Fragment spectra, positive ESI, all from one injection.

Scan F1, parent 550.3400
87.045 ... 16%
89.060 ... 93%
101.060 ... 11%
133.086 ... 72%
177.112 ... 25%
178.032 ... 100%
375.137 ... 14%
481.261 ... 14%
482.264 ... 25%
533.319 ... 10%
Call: Ion C23H52NO13+, likely [M+NH4]+ of C23H48O13; structure open. This scan alone may not settle the call. Retention 2.2 min.
Assigned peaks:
m/z 87.045 C4H7O2+
m/z 89.060 C4H9O2+
m/z 101.060 C5H9O2+
m/z 177.112 C8H17O4+
m/z 533.319 C23H49O13+

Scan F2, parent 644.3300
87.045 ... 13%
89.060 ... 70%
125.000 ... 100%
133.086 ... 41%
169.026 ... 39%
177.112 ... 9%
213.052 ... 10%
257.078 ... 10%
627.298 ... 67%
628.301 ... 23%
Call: Low-mass fragments fit 89.060 C4H9O2+, 87.045 C4H7O2+. Often a marker: 89.060 (polyethylene glycol unit); isomers are possible. No confident formula. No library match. Retention 2.1 min.

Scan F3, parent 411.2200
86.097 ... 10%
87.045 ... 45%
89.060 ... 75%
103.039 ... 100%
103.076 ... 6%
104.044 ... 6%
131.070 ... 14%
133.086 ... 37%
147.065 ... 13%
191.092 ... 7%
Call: Low-mass fragments fit 103.076 C5H11O2+, 103.039 C4H7O3+, 89.060 C4H9O2+, 87.045 C4H7O2+, 86.097 C5H12N+. Often a marker: 89.060 (polyethylene glycol unit); isomers are possible. No confident formula. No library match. Retention 2.1 min.

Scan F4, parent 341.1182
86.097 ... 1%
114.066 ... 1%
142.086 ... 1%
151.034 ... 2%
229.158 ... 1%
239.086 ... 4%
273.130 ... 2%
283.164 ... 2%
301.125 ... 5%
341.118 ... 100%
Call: Low-mass fragments fit 114.066 C4H8N3O+, 86.097 C5H12N+. Often a marker: 86.097 (leucine or isoleucine immonium); isomers are possible. No confident formula. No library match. Retention 1.6 min.

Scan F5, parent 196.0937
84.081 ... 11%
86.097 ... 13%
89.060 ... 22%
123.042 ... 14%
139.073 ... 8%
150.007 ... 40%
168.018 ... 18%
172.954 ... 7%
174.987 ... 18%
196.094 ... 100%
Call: Ion formula probably C8H15NNaO3+. Another ion of the same compound would help confirm this. Retention 1.6 min.

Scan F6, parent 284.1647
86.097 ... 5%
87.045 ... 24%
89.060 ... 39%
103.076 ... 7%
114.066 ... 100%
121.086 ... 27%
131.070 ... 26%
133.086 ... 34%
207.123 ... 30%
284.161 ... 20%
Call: Low-mass fragments fit 121.086 C5H13O3+, 103.076 C5H11O2+, 89.060 C4H9O2+, 87.045 C4H7O2+, 86.097 C5H12N+. Often a marker: 89.060 (polyethylene glycol unit); isomers are possible. No confident formula. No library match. Retention 1.9 min.

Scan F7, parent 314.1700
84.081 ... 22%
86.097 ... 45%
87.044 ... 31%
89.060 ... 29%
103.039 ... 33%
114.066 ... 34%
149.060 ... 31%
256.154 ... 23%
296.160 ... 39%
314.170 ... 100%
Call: Ion formula probably C14H24N3O5+. The call may need more than this one scan. Retention 1.7 min.
Assigned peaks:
m/z 84.081 C5H10N+
m/z 86.097 C5H12N+
m/z 87.044 C4H7O2+
m/z 89.060 C4H9O2+
m/z 103.039 C4H7O3+
m/z 114.066 C4H8N3O+
m/z 149.060 C9H9O2+
m/z 256.154 C13H22NO4+
m/z 296.160 C14H22N3O4+
m/z 314.170 C14H24N3O5+ (precursor)
Ranked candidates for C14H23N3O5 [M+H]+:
Pro-Pro-Thr, CC(O)C(NC(=O)C1CCCN1C(=O)C1CCCN1)C(=O)O 41%
not listed 59%

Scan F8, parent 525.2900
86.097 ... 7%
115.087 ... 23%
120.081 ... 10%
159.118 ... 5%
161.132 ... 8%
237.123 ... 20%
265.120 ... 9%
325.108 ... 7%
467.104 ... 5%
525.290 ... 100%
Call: Low-mass fragments fit 161.132 C12H17+, 159.118 C12H15+, 120.081 C8H10N+, 115.087 C5H11N2O+, 86.097 C5H12N+. Often a marker: 120.081 (phenylalanine immonium), 86.097 (leucine or isoleucine immonium); isomers are possible. No confident formula. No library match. Retention 2.2 min.

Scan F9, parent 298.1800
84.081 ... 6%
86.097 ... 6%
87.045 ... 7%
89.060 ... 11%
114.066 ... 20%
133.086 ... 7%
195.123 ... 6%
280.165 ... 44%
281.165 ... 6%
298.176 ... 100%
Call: Low-mass fragments fit 89.060 C4H9O2+, 87.045 C4H7O2+, 86.097 C5H12N+, 84.081 C5H10N+. Often a marker: 89.060 (polyethylene glycol unit); isomers are possible. No confident formula. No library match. Retention 1.8 min.

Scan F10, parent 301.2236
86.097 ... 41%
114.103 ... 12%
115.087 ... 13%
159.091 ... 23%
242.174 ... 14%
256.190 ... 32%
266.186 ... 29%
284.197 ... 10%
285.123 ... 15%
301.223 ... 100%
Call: Ranked ion formulas (unconfirmed): C14H29N4O3+ (87% of fragment height). If right, neutral C14H28N4O3, [M+H]+. If C14H29N4O3+: fragment formulas: 284.197 C14H26N3O3+, 266.186 C14H24N3O2+, 159.091 C10H11N2+, 115.087 C5H11N2O+, 114.103 C5H12N3+, 86.097 C5H12N+. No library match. Retention 2.2 min.

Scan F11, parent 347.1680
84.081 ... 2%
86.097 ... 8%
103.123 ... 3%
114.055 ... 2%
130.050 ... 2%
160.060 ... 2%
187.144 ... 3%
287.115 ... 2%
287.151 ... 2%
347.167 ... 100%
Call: Low-mass fragments fit 130.050 C5H8NO3+, 114.055 C5H8NO2+, 103.123 C5H15N2+, 86.097 C5H12N+, 84.081 C5H10N+. Often a marker: 86.097 (leucine or isoleucine immonium), 84.081 (lysine or pipecolate immonium); isomers are possible. No confident formula. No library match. Retention 2.1 min.

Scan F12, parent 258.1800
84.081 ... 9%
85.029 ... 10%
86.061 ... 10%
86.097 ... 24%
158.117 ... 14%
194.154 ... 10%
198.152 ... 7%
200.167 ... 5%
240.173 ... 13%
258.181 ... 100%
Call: Low-mass fragments fit 86.097 C5H12N+, 86.061 C4H8NO+, 85.029 C4H5O2+, 84.081 C5H10N+. Often a marker: 86.097 (leucine or isoleucine immonium), 84.081 (lysine or pipecolate immonium); isomers are possible. No confident formula. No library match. Retention 2.1 min.

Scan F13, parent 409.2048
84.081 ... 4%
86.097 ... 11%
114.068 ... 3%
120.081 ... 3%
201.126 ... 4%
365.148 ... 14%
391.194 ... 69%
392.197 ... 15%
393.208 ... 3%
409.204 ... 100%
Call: Low-mass fragments fit 86.097 C5H12N+, 84.081 C5H10N+. Often a marker: 86.097 (leucine or isoleucine immonium); isomers are possible. Ranked ion formulas (unconfirmed): C23H26FN4O2+ (70% of fragment height). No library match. Retention 1.9 min.

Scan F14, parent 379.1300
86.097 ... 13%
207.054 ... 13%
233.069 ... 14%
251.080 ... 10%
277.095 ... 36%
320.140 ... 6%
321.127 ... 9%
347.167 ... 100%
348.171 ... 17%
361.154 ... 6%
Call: Low-mass fragments fit 86.097 C5H12N+. No confident formula. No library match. Retention 1.9 min.

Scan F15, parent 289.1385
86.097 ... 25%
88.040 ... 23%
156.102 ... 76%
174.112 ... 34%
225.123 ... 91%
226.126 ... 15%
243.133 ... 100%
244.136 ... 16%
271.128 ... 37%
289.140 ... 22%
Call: Ion C12H21N2O6+, likely [M+H]+ of C12H20N2O6; structure open. Retention 2.2 min.
Assigned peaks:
m/z 86.097 C5H12N+
m/z 88.040 C3H6NO2+
m/z 156.102 C8H14NO2+
m/z 174.112 C8H16NO3+
m/z 225.123 C11H17N2O3+
m/z 271.128 C12H19N2O5+
m/z 289.140 C12H21N2O6+ (precursor)

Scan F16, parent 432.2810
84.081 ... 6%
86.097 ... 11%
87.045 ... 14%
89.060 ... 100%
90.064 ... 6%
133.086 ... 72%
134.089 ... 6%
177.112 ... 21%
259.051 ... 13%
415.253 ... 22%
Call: [M+NH4]+ of C18H38O10, probably Nonaethylene glycol, OCCOCCOCCOCCOCCOCCOCCOCCOCCO. Likely class: Organooxygen compounds. Retention 2.3 min.
Assigned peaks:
m/z 87.045 C4H7O2+
m/z 89.060 C4H9O2+ (*CCOCCO)
m/z 177.112 C8H17O4+ (*CCOCCOCCOCCO)
m/z 415.253 C18H39O10+
Ranked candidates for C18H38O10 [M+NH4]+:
Nonaethylene glycol, OCCOCCOCCOCCOCCOCCOCCOCCOCCO 85%
not listed 15%

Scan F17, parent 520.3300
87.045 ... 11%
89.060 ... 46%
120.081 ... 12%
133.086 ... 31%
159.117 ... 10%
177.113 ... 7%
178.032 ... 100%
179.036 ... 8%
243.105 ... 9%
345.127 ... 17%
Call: Ion formula probably C22H50NO12+. Retention 2.2 min.

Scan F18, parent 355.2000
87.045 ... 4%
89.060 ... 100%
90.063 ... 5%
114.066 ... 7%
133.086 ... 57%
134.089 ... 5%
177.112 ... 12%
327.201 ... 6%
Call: Low-mass fragments fit 114.066 C4H8N3O+, 89.060 C4H9O2+. Often a marker: 89.060 (polyethylene glycol unit); isomers are possible. No confident formula. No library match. Retention 2.1 min.

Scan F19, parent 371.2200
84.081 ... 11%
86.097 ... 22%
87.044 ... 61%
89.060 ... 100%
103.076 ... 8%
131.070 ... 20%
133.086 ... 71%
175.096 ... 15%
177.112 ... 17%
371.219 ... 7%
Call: Low-mass fragments fit 103.076 C5H11O2+, 89.060 C4H9O2+, 87.044 C4H7O2+, 86.097 C5H12N+, 84.081 C5H10N+. Often a marker: 89.060 (polyethylene glycol unit), 86.097 (leucine or isoleucine immonium); isomers are possible. No confident formula. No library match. Retention 2.2 min.

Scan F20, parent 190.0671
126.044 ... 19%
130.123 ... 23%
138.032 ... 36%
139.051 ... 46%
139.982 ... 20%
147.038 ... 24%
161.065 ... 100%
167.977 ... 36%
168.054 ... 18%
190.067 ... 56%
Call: No confident formula. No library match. Retention 1.8 min.

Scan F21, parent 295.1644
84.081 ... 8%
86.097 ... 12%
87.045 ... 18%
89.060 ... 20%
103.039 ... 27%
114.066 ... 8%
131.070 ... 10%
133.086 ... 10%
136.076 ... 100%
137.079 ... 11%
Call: [M+H]+ of C15H22N2O4; probably H-Tyr-Leu-OH, CC(C)CC(NC(=O)C(N)Cc1ccc(O)cc1)C(=O)O or a near isomer. Retention 1.8 min.
Assigned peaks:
m/z 84.081 C5H10N+
m/z 86.097 C5H12N+
m/z 87.045 C4H7O2+
m/z 103.039 C4H7O3+
m/z 131.070 C6H11O3+
m/z 136.076 C8H10NO+

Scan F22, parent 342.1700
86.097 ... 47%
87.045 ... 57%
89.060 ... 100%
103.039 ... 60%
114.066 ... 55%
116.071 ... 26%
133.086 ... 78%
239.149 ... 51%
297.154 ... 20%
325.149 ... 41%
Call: Ranked ion formulas (unconfirmed): C20H24NO4+ (67% of fragment height). If C20H24NO4+: main product ions: 116.071 C5H10NO2+, 103.039 C4H7O3+, 87.045 C4H7O2+, 86.097 C5H12N+. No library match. Retention 2.0 min.

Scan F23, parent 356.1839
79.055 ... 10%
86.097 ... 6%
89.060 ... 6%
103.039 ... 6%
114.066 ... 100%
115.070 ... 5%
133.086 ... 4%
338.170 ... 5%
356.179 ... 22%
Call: Ranked ion formulas (unconfirmed): C13H30N3O6S+ (80% of fragment height). If right, neutral C13H29N3O6S, [M+H]+. If C13H30N3O6S+: peaks explained: 114.066 C4H8N3O+, 103.039 C4H7O3+, 89.060 C4H9O2+, 86.097 C5H12N+, 79.055 C6H7+. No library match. Retention 2.0 min.

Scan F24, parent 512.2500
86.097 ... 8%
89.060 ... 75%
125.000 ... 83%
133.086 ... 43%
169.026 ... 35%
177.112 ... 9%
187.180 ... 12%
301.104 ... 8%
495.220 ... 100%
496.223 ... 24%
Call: Low-mass fragments fit 89.060 C4H9O2+, 86.097 C5H12N+. Often a marker: 89.060 (polyethylene glycol unit); isomers are possible. No confident formula. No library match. Retention 1.8 min.

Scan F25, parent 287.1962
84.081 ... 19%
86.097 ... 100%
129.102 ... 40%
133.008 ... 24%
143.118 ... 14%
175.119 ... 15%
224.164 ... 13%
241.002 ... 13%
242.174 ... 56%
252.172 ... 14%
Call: Low-mass fragments fit 86.097 C5H12N+, 84.081 C5H10N+. Often a marker: 86.097 (leucine or isoleucine immonium), 84.081 (lysine or pipecolate immonium); isomers are possible. No confident formula. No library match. Retention 1.8 min.

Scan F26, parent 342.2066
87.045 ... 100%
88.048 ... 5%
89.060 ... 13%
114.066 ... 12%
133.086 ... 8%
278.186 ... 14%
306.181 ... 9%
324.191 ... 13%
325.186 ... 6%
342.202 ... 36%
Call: Low-mass fragments fit 114.066 C4H8N3O+, 89.060 C4H9O2+, 87.045 C4H7O2+. Ranked ion formulas (unconfirmed): C21H28NO3+ (50% of fragment height). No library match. Retention 2.2 min.

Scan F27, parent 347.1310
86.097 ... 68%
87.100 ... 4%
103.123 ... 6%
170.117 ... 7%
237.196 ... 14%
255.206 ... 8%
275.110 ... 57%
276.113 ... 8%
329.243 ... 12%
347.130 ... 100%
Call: Low-mass fragments fit 103.123 C5H15N2+, 86.097 C5H12N+. Often a marker: 86.097 (leucine or isoleucine immonium); isomers are possible. No confident formula. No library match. Retention 2.0 min.

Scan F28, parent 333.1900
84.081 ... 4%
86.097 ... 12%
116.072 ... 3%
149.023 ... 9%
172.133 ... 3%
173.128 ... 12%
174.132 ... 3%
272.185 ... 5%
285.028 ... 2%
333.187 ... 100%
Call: Low-mass fragments fit 86.097 C5H12N+, 84.081 C5H10N+. Often a marker: 86.097 (leucine or isoleucine immonium), 84.081 (lysine or pipecolate immonium); isomers are possible. No confident formula. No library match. Retention 2.2 min.

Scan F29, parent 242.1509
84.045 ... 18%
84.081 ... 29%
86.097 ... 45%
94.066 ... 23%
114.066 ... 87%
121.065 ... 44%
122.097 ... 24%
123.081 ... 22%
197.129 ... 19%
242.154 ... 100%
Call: Low-mass fragments fit 123.081 C8H11O+, 122.097 C8H12N+, 121.065 C8H9O+, 114.066 C4H8N3O+, 94.066 C6H8N+, 86.097 C5H12N+, 84.081 C5H10N+, 84.045 C4H6NO+. Often a marker: 86.097 (leucine or isoleucine immonium), 84.081 (lysine or pipecolate immonium), 84.045 (glutamate or glutamine fragment); isomers are possible. No confident formula. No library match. Retention 2.0 min.

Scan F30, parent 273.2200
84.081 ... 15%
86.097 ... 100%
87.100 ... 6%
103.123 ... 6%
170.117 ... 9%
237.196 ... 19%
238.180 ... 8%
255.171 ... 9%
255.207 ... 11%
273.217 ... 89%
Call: No confident formula. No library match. Retention 2.0 min.

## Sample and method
Source: Homo sapiens
MS platform: Q Exactive
Preparation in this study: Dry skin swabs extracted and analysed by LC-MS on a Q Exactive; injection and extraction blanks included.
Clinical group: post rupture
Material: skin swab, left hip (dry swab)
Time: 18 days since placement
Title: Swabs from Forensics Body Decomposition Project
Accession: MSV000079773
